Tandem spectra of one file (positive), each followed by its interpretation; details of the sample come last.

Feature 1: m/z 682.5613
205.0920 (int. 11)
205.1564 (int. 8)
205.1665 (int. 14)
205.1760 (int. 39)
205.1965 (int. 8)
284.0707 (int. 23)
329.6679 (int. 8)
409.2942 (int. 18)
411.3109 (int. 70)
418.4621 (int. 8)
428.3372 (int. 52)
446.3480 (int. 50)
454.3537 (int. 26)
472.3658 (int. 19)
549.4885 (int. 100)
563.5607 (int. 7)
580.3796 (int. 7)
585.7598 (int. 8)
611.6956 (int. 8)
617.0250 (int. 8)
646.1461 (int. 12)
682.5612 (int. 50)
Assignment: Ion formula probably C40H76NO7+. Elutes at 36.8 min.
Fragment ions: m/z 409.2942 C24H41O5+ | m/z 411.3109 C24H43O5+ | m/z 428.3372 C24H46NO5+ | m/z 446.3480 C24H48NO6+ | m/z 454.3537 C26H48NO5+ | m/z 549.4885 C35H65O4+ | m/z 682.5612 C40H76NO7+ (precursor)

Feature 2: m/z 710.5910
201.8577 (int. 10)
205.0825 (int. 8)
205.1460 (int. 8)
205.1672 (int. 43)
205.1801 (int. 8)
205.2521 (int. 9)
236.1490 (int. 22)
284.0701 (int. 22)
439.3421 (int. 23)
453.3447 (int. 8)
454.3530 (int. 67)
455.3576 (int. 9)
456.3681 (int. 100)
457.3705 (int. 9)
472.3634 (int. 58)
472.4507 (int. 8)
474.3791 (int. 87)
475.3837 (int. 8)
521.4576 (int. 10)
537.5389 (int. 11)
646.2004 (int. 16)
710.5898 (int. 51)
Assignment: Ion formula probably C42H80NO7+. This scan alone may not settle the call. Elutes at 34.8 min.
Fragment ions: m/z 236.1490 C10H22NO5+ | m/z 439.3421 C26H47O5+ | m/z 454.3530 C26H48NO5+ | m/z 456.3681 C26H50NO5+ | m/z 472.3634 C26H50NO6+ | m/z 472.4507 C32H58NO+ | m/z 474.3791 C26H52NO6+ | m/z 521.4576 C33H61O4+ | m/z 537.5389 C39H69+ | m/z 710.5898 C42H80NO7+ (precursor)

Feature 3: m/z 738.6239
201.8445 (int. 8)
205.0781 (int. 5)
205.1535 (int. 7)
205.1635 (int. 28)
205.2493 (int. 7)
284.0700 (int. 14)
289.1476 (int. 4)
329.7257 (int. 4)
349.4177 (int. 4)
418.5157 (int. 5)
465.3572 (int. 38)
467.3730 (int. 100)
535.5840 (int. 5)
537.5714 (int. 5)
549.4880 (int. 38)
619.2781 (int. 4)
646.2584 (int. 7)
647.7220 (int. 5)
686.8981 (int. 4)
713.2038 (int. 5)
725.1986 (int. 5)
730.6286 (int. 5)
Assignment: Ion formula probably C44H84NO7+. Elutes at 33.2 min.
Fragment ions: m/z 465.3572 C28H49O5+ | m/z 467.3730 C28H51O5+ | m/z 549.4880 C35H65O4+

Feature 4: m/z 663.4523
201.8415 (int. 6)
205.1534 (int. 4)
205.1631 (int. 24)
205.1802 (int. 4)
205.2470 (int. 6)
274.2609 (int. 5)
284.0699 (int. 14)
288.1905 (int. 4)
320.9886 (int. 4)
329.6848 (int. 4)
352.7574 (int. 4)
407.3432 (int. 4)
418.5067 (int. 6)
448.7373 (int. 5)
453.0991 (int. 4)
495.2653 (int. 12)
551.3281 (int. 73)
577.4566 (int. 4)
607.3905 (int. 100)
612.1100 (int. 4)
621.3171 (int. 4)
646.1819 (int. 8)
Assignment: Tentatively Tris(2,4-di-tert-butylphenyl)phosphate, CC(C)(C)c1ccc(OP(=O)(Oc2ccc(C(C)(C)C)cc2C(C)(C)C)Oc2ccc(C(C)(C)C)cc2C(C)(C)C)c(C(C)(C)C)c1 or a related isomer (C42H63O4P, [M+H]+). Elutes at 32.9 min.
Candidates for C42H63O4P [M+H]+, with the chance of each: Tris(2,4-di-tert-butylphenyl)phosphate, CC(C)(C)c1ccc(OP(=O)(Oc2ccc(C(C)(C)C)cc2C(C)(C)C)Oc2ccc(C(C)(C)C)cc2C(C)(C)C)c(C(C)(C)C)c1 20% | something else 80%
Fragment ions: m/z 495.2653 C30H40O4P+ | m/z 551.3281 C34H48O4P+ | m/z 607.3905 C38H56O4P+ (loss of C4H8)

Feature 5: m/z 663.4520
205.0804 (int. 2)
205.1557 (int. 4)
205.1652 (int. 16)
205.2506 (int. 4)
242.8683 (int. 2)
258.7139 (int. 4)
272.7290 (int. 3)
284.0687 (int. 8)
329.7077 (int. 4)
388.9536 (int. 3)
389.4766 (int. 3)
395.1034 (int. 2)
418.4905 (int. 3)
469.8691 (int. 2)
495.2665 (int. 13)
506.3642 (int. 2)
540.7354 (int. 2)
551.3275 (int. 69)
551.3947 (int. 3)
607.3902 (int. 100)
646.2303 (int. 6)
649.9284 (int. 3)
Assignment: Tentatively Tris(2,4-di-tert-butylphenyl)phosphate, CC(C)(C)c1ccc(OP(=O)(Oc2ccc(C(C)(C)C)cc2C(C)(C)C)Oc2ccc(C(C)(C)C)cc2C(C)(C)C)c(C(C)(C)C)c1 or a related isomer (C42H63O4P, [M+H]+). Class: Organic phosphoric acids and derivatives. Elutes at 33.5 min.
Candidates for C42H63O4P [M+H]+, with the chance of each: Tris(2,4-di-tert-butylphenyl)phosphate, CC(C)(C)c1ccc(OP(=O)(Oc2ccc(C(C)(C)C)cc2C(C)(C)C)Oc2ccc(C(C)(C)C)cc2C(C)(C)C)c(C(C)(C)C)c1 21% | something else 79%
Fragment ions: m/z 495.2665 C30H40O4P+ | m/z 551.3275 C34H48O4P+ | m/z 607.3902 C38H56O4P+ (loss of C4H8)

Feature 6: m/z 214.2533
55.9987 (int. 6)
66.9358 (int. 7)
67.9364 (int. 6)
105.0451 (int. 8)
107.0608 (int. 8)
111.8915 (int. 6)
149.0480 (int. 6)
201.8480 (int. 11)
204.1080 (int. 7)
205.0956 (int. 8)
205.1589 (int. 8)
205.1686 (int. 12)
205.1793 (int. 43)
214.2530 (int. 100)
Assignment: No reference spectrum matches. Formula: undetermined. Elutes at 8.6 min.

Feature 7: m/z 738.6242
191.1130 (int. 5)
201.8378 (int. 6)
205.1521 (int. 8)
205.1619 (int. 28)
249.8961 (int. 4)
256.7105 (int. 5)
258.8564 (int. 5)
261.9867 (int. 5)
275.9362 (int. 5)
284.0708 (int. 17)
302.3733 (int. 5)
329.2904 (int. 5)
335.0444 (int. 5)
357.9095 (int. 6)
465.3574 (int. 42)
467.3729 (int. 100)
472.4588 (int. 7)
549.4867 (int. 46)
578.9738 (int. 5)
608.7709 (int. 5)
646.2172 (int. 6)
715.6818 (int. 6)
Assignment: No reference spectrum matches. Formula candidates: C44H84NO7+ (score 0.33, explains 40%). Elutes at 32.7 min.

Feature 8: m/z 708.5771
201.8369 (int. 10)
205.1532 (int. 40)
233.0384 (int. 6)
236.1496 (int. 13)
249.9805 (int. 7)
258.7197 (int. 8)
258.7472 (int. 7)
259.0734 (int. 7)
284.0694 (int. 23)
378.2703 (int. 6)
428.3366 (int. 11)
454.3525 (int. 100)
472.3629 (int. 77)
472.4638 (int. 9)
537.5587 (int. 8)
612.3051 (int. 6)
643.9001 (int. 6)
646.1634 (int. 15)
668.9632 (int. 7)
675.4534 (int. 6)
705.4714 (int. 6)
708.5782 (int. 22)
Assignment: Ion formula probably C42H78NO7+. Elutes at 28.4 min.
Fragment ions: m/z 236.1496 C10H22NO5+ | m/z 428.3366 C24H46NO5+ | m/z 454.3525 C26H48NO5+ | m/z 472.3629 C26H50NO6+ | m/z 708.5782 C42H78NO7+ (precursor)

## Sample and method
Source: Chlorella sorokiniana
Instrument: LTQ Orbitrap
Study design: Chlorella sorokiniana cultures were extracted with different organic solvents to compare the metabolites recovered. The design compares extraction solvents with two replicate extractions each.
Extract: acetonitrile
Material: culture
Dataset: Thesis - Chapter 3: Extraction Solvent
Keywords: Microalgae
Repository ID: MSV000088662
